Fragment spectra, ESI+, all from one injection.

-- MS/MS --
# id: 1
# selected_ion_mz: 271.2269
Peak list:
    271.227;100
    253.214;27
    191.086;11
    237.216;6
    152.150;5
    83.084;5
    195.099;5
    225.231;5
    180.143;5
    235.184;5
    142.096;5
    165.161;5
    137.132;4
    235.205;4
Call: Ion formula probably C16H31O3+. RT = 351 s

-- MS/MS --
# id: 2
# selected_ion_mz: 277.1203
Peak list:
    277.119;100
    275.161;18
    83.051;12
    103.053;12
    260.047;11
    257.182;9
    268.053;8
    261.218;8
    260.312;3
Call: Ion formula probably C17H18NaO2+. This ion alone may not settle the call. RT = 343 s

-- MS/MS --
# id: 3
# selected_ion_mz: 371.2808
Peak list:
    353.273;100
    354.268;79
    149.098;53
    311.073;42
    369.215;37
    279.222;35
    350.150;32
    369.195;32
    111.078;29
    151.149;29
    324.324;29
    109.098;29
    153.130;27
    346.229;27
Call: Ion formula probably C21H39O5+. A better scan would help confirm this. Some main peaks are unassigned, so the spectrum may be mixed. RT = 361 s

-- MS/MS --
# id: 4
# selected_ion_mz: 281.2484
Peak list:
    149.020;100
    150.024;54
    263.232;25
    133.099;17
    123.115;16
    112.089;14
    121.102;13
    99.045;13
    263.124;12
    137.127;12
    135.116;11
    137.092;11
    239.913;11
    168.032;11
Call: Ion formula probably C18H33O2+. Some main peaks are unassigned, so the spectrum may be mixed. RT = 368 s

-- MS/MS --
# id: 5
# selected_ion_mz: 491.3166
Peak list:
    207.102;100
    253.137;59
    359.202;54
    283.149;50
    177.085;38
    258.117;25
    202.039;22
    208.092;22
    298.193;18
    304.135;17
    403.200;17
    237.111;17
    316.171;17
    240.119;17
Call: Ion formula probably C30H44NaO4+. A better scan would help confirm this. Some main peaks are unassigned, so the spectrum may be mixed. RT = 349 s

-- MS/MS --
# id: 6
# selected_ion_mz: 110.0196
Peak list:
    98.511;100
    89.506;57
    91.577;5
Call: Reads as magnesium adduct ion (MgC2H7O2Na+). A better scan would help confirm this. RT = 353 s

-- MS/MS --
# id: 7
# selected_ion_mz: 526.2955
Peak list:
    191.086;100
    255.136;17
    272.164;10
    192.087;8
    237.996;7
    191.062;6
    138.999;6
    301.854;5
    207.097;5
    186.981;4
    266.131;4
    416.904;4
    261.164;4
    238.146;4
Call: Ion formula probably C34H40NO4+. This ion alone may not settle the call. RT = 343 s.
Peaks: 191.086: C15H11+; 255.136: C17H19O2+; 261.164: C20H21+; 272.164: C17H22NO2+

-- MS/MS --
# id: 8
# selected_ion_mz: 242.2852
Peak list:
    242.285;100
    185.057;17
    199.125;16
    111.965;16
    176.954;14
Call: Ion formula probably C16H36N+. RT = 346 s

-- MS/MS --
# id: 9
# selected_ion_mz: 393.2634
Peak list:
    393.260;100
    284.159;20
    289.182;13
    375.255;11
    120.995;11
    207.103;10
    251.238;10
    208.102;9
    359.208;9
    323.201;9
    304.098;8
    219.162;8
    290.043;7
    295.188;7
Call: Ion formula probably C21H38NaO5+. This ion alone may not settle the call. RT = 359 s

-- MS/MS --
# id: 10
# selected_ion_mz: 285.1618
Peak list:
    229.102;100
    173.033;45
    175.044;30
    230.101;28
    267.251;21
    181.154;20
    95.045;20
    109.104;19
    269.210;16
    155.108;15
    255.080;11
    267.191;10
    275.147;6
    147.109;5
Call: Ion formula probably C15H26O3P+. A better scan would help confirm this. Some main peaks are unassigned, so the spectrum may be mixed. RT = 353 s

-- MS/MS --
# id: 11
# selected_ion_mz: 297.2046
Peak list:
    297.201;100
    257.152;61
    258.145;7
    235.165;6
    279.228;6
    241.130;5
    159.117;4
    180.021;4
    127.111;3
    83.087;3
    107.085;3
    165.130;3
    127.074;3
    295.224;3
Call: Ion formula C15H30NaO4+; adduct and structure open. This ion alone may not settle the call. RT = 347 s

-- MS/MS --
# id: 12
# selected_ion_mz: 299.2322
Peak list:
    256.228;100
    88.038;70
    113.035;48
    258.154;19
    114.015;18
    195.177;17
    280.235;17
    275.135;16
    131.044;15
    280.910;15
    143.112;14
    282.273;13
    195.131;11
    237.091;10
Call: Low-mass fragments fit 88.038 C3H6NO2+. Ranked ion formulas (unconfirmed): C16H31N2O3+, score 0.17. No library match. RT = 350 s

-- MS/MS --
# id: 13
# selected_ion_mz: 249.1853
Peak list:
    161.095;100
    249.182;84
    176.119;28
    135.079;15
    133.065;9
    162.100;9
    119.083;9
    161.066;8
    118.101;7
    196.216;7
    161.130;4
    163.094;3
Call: Ranked ion formulas (unconfirmed): C16H25O2+, score 0.79. If C16H25O2+: fragments: 161.095 C11H13O+, 135.079 C9H11O+, 133.065 C9H9O+. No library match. RT = 342 s

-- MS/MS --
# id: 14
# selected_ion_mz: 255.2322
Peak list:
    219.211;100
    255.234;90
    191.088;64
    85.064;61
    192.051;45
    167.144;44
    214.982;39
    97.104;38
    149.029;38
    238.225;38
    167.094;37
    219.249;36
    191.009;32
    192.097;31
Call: Ion formula probably C16H31O2+. Some main peaks are unassigned, so the spectrum may be mixed. RT = 346 s

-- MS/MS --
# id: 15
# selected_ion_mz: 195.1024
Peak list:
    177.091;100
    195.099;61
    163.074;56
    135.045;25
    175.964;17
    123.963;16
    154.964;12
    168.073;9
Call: Mass differences fit H2O to 177.091. Ranked ion formulas (unconfirmed): C11H15O3+, score 0.93. Top candidate: [M+H]+ of C11H14O3. If C11H15O3+: assigned ions: 177.091 C11H13O2+, 163.074 C10H11O2+. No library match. RT = 358 s

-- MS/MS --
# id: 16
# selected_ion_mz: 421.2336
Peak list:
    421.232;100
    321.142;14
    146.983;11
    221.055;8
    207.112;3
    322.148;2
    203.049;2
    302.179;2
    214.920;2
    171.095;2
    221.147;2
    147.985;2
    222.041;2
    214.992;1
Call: Ion formula probably C18H39NaO7P+. A better scan would help confirm this. RT = 363 s

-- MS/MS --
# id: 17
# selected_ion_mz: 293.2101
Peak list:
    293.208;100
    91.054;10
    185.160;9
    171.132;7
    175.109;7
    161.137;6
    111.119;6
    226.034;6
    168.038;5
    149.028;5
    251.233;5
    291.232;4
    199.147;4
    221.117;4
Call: Ion formula probably C16H30NaO3+. This ion alone may not settle the call. RT = 351 s

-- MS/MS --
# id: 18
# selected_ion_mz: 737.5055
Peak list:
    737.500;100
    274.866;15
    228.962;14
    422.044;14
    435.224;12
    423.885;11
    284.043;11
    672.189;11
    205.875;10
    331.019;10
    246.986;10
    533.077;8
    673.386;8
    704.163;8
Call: Ion formula probably C36H74NaO13+. This ion alone may not settle the call. RT = 332 s

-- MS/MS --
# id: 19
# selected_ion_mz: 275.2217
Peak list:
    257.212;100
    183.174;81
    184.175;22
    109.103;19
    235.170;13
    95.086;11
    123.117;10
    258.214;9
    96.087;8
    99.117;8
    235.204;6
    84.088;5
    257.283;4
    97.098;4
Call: Tentatively the lipid MG 12:0 (C15H30O4, [M+H]+). A better scan would help confirm this. RT = 347 s.
Peaks: 95.086: C7H11+; 99.117: C7H15+; 123.117: C9H15+; 183.174: C12H23O+ loss of C3H8O3; 257.212: C15H29O3+ loss of H2O

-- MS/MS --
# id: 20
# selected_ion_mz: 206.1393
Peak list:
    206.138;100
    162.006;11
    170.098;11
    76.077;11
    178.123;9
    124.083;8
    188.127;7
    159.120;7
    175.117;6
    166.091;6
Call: Ion formula probably C9H20NO4+. RT = 337 s

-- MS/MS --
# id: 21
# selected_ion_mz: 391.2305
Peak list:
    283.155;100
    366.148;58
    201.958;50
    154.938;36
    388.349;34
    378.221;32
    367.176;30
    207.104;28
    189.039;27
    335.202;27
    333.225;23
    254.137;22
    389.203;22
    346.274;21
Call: Ion formula probably C15H31N6O6+. Some main peaks are unassigned, so the spectrum may be mixed. RT = 334 s

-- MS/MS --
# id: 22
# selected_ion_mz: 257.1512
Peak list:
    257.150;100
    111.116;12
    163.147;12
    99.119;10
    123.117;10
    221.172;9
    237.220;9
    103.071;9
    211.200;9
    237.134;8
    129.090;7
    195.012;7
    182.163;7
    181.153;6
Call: Ion formula probably C15H22NaO2+. This ion alone may not settle the call. RT = 348 s

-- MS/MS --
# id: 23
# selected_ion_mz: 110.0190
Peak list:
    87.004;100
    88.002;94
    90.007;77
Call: Reads as magnesium adduct ion (MgC2H7O2Na+). A better scan would help confirm this. RT = 359 s

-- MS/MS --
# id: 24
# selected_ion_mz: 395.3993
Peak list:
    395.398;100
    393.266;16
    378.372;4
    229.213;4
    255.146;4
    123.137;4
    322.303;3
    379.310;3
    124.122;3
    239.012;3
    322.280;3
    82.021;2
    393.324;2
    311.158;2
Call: Ion formula C25H51N2O+; adduct and structure open. A better scan would help confirm this. RT = 356 s

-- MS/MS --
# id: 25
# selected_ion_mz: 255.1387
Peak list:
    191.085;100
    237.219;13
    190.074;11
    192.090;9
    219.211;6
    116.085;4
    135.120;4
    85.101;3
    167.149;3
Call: Likely formula C17H18O2 ([M+H]+, ion C17H19O2+). A better scan would help confirm this. RT = 342 s.
Structure candidates for C17H18O2 [M+H]+, most likely first: 9,9-bis(methoxymethyl)fluorene, COCC1(COC)c2ccccc2-c2ccccc21 (0.21); 1,2-dimethoxy-4-[2-(4-methylphenyl)ethenyl]benzene, COc1ccc(C=Cc2ccc(C)cc2)cc1OC (0.03); other (0.76)
Peaks: 191.085: C15H11+ loss of C2H8O2

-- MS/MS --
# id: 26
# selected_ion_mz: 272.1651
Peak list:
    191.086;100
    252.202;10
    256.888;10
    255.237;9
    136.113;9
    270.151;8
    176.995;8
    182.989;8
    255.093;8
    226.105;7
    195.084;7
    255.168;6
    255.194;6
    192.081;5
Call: Ion formula probably C17H22NO2+. RT = 345 s.
Peaks: 136.113: C9H14N+; 191.086: C15H11+ loss of C2H11NO2; 192.081: C14H10N+ loss of C3H12O2

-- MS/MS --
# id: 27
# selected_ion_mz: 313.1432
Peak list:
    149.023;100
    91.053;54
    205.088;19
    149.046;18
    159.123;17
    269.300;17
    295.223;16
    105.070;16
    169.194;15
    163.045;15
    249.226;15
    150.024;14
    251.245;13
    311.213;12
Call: [M+H]+ of C19H20O4; a weak lead is Benzyl butyl phthalate, CCCCOC(=O)c1ccccc1C(=O)OCc1ccccc1 or something close to it. Some main peaks are unassigned, so the spectrum may be mixed. RT = 367 s

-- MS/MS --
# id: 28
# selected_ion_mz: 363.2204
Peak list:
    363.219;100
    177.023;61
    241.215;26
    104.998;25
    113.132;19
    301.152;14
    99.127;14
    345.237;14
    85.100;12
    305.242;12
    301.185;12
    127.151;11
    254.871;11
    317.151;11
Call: Ion formula probably C18H35O5S+. A better scan would help confirm this. RT = 367 s

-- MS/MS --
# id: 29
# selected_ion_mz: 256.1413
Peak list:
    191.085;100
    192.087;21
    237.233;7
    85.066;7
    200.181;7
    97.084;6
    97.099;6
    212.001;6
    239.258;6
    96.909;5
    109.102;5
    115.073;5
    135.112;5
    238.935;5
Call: Ion formula probably C17H19O2+. The selected precursor is its M+1 isotope peak. RT = 344 s

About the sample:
Sample origin: Homo sapiens
Acquired on: maXis
Sample metadata: clinical group: healthy, caries free; extract: methanol-water (4:1); dentition stage: Primary; material: saliva; method: C18 reverse phase, ESI positive, maXis
Study: Children Saliva
